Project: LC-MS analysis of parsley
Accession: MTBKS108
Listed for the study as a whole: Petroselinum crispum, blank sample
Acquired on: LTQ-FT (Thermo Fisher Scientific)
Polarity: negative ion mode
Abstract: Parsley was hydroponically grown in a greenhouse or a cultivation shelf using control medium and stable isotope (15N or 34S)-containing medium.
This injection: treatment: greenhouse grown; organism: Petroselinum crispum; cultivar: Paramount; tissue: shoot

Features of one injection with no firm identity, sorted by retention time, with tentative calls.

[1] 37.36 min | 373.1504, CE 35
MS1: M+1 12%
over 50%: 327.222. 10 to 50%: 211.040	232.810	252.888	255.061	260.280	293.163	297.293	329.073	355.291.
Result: Ion formula probably C17H25O9-. A better scan would help confirm this. Some main peaks are unassigned, so the spectrum may be mixed.

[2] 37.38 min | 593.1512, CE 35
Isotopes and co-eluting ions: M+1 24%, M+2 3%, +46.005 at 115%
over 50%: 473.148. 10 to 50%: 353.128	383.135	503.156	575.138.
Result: Ion formula C27H29O15-; adduct and structure open. A better scan would help confirm this.

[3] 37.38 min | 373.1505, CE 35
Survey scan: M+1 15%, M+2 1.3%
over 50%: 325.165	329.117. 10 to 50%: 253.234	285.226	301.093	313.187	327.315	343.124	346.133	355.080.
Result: Ion formula probably C17H25O9-. A better scan would help confirm this. Some main peaks are unassigned, so the spectrum may be mixed.

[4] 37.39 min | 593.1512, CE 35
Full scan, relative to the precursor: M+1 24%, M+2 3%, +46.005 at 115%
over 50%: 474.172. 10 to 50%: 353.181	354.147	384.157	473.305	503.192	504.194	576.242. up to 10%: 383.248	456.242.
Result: Ion formula probably C27H29O15-. A better scan would help confirm this. Some main peaks are unassigned, so the spectrum may be mixed.

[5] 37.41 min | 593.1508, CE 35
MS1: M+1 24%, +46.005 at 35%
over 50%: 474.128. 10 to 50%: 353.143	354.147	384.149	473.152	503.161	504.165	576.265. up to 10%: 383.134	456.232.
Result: Ion formula C27H29O15-; adduct and structure open. A better scan would help confirm this. Some main peaks are unassigned, so the spectrum may be mixed.

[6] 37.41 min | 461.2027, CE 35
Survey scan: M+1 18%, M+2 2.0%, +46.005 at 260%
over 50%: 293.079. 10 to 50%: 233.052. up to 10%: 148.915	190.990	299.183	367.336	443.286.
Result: Ion formula C21H33O11-; adduct and structure open. A better scan would help confirm this. Some main peaks are unassigned, so the spectrum may be mixed.

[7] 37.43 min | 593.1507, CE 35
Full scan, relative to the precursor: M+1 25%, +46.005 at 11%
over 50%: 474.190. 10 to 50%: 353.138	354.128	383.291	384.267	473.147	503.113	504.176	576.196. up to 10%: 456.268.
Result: Ion formula C27H29O15-; adduct and structure open. A better scan would help confirm this. Some main peaks are unassigned, so the spectrum may be mixed.

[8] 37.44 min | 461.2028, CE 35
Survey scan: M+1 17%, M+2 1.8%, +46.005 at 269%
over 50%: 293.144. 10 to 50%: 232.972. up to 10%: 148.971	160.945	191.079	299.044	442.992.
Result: Ion formula C21H33O11-; adduct and structure open. A better scan would help confirm this.

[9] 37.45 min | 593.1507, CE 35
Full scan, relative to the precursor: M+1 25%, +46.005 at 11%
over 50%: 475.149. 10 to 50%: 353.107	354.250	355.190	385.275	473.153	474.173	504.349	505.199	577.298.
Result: Ion formula C27H29O15-; adduct and structure open. A better scan would help confirm this.

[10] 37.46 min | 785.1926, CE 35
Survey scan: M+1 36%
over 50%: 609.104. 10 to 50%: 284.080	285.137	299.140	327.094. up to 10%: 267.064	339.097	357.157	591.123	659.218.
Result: Ion formula probably C37H37O19-. A better scan would help confirm this.

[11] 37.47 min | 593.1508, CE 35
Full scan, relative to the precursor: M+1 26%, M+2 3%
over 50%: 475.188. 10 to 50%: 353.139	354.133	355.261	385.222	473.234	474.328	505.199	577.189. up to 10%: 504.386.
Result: Ion formula C27H29O15-; adduct and structure open. A better scan would help confirm this. Some main peaks are unassigned, so the spectrum may be mixed.

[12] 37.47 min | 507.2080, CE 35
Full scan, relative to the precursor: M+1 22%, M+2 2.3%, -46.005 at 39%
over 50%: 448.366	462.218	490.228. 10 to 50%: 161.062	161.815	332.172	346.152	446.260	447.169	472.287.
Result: Ion formula C22H35O13-; adduct and structure open. A better scan would help confirm this. Some main peaks are unassigned, so the spectrum may be mixed.

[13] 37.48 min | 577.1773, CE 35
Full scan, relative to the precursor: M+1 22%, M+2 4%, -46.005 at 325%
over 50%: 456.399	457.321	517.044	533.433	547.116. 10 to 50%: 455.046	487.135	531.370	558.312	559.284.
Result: Ion formula probably C24H33O16-. Some main peaks are unassigned, so the spectrum may be mixed.

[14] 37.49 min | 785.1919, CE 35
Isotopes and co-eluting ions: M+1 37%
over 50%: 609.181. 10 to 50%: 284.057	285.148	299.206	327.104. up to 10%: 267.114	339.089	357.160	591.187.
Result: Ion formula probably C37H37O19-. A better scan would help confirm this.

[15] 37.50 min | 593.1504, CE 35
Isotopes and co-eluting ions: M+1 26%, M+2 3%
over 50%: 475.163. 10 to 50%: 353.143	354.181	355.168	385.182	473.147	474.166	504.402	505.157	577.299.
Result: Ion formula C27H29O15-; adduct and structure open.

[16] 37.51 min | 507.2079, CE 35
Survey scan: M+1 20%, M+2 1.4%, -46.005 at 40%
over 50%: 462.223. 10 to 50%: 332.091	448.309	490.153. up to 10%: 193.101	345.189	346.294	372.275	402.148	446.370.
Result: Ion formula C22H35O13-; adduct and structure open. A better scan would help confirm this. Some main peaks are unassigned, so the spectrum may be mixed.

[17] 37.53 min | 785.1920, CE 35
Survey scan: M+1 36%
over 50%: 609.127 [C30H25O14-]. 10 to 50%: 284.073	285.112	299.149	327.154	610.168 [C31H30O13-•]. up to 10%: 286.189	300.126	357.134 [C20H21O6-]	591.215.
Result: Ion formula probably C37H37O19-. A better scan would help confirm this.

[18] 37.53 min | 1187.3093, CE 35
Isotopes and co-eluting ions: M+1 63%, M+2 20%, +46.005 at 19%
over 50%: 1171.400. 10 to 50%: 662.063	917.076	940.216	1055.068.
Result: Ion formula probably C54H59O30-. Another ion of the same compound would help confirm this. Some main peaks are unassigned, so the spectrum may be mixed.

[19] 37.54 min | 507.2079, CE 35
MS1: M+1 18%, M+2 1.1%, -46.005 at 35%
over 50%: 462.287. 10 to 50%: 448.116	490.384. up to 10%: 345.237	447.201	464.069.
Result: Ion formula C22H35O13-; adduct and structure open. A better scan would help confirm this. Some main peaks are unassigned, so the spectrum may be mixed.

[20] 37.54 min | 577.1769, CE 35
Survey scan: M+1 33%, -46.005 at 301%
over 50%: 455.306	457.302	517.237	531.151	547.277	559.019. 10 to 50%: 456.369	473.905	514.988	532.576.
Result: Ion formula probably C24H33O16-. Some main peaks are unassigned, so the spectrum may be mixed.

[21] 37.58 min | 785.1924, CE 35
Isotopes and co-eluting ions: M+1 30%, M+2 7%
over 50%: 609.108 [C26H25O17-]	610.237. 10 to 50%: 284.101	285.061 [C12H13O8-]	286.123	299.045	300.128	327.094 [C11H19O11-]. up to 10%: 357.210	591.170 [C28H31O14-].
Result: Ion formula probably C37H37O19-. A better scan would help confirm this.

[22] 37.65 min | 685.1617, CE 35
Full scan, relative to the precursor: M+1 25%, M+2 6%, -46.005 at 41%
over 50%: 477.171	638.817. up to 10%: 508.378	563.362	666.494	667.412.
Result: Ion formula probably C29H33O19-. A better scan would help confirm this. Some main peaks are unassigned, so the spectrum may be mixed.

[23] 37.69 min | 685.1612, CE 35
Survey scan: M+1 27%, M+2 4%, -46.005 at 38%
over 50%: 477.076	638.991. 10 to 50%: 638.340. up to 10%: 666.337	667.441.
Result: Ion formula probably C29H33O19-. A better scan would help confirm this. Some main peaks are unassigned, so the spectrum may be mixed.

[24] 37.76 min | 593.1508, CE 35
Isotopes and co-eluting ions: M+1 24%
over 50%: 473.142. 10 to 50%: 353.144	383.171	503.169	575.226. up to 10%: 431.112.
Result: Ion formula probably C27H29O15-. A better scan would help confirm this.

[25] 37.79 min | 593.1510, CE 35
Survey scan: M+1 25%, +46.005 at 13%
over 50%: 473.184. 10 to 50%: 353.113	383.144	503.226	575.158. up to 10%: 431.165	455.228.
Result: Ion formula probably C27H29O15-. A better scan would help confirm this.

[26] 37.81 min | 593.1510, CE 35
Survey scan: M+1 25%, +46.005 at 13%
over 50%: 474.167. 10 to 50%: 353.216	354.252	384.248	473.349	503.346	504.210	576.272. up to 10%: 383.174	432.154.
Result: Ion formula probably C27H29O15-. A better scan would help confirm this. Some main peaks are unassigned, so the spectrum may be mixed.

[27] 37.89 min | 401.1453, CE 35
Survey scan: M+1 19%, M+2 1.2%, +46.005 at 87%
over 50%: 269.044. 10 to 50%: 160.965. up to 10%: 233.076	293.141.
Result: Ion formula C18H25O10-; adduct and structure open. A better scan would help confirm this.

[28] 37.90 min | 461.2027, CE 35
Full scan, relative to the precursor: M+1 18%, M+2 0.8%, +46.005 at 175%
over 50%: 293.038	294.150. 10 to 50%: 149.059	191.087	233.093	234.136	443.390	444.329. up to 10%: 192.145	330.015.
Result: Ion formula probably C21H33O11-. Another ion of the same compound would help confirm this. Some main peaks are unassigned, so the spectrum may be mixed.

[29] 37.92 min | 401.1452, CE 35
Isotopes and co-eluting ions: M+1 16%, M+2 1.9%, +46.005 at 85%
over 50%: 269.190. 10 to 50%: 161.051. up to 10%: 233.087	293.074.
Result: Ion formula C18H25O10-; adduct and structure open. A better scan would help confirm this. Some main peaks are unassigned, so the spectrum may be mixed.

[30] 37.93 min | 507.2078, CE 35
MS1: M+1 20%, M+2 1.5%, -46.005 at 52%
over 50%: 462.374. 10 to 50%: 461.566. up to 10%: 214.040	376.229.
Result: Ion formula C22H35O13-; adduct and structure open. A better scan would help confirm this. Some main peaks are unassigned, so the spectrum may be mixed.

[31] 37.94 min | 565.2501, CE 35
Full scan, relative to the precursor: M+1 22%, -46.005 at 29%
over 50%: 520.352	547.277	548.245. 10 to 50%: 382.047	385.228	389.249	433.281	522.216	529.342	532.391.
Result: Ion formula probably C25H41O14-. Some main peaks are unassigned, so the spectrum may be mixed.

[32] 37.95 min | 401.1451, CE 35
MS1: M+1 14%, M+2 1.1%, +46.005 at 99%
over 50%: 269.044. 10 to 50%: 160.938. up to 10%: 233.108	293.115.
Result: Ion formula C18H25O10-; adduct and structure open. A better scan would help confirm this.

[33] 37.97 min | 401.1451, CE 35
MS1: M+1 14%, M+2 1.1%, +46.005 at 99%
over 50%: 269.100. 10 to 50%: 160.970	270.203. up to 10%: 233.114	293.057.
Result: Ion formula C18H25O10-; adduct and structure open. A better scan would help confirm this. Some main peaks are unassigned, so the spectrum may be mixed.

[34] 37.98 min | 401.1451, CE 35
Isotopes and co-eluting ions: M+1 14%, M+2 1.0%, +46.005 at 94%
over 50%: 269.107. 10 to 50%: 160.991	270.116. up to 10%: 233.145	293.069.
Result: Ion formula C18H25O10-; adduct and structure open. A better scan would help confirm this. Some main peaks are unassigned, so the spectrum may be mixed.
